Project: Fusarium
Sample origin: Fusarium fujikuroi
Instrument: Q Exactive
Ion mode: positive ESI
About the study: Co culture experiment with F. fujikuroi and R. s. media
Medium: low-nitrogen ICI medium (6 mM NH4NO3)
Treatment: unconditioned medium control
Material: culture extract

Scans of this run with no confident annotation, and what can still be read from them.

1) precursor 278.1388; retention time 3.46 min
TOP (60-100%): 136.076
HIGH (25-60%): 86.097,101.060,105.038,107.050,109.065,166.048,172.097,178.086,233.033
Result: C15H20NO4+; most likely C15H19NO4 as [M+H]+. No structure assigned.

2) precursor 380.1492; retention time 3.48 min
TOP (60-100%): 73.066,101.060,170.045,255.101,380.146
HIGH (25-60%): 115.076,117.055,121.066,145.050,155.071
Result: By mass alone: 121.066 C8H9O+, 115.076 C6H11O2+, 101.060 C5H9O2+. Ranked ion formulas (unconfirmed): C14H26N3O7S+, score 0.24.

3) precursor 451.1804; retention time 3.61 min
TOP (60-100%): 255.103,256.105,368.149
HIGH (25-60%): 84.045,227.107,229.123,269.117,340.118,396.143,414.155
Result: By mass alone: 84.045 C4H6NO+. Possible markers: 84.045 (glutamate or glutamine fragment).

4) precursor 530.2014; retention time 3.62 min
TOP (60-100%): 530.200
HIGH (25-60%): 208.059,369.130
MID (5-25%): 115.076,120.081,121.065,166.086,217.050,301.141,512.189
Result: By mass alone: 121.065 C8H9O+, 120.081 C8H10N+, 115.076 C6H11O2+. Possible markers: 120.081 (phenylalanine immonium). Ranked ion formulas (unconfirmed): C25H33NNaO10+, score 0.15.

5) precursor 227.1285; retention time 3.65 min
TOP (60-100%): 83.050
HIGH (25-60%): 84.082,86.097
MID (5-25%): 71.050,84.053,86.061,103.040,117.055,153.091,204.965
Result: By mass alone: 86.097 C5H12N+, 84.082 C5H10N+, 83.050 C5H7O+. Possible markers: 86.097 (leucine or isoleucine immonium), 84.082 (lysine or pipecolate immonium).

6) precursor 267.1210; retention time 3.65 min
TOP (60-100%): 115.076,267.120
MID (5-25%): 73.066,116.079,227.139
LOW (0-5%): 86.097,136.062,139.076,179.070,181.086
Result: By mass alone: 115.076 C6H11O2+, 73.066 C4H9O+.

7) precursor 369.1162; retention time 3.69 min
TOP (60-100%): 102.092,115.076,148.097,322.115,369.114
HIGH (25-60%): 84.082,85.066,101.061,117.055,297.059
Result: By mass alone: 148.097 C6H14NO3+, 115.076 C6H11O2+, 102.092 C5H12NO+.

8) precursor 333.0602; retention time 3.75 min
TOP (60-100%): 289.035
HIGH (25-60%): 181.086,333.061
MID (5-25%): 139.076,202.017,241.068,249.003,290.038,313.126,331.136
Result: Best ion formula, uncertain: C16H13O8+.
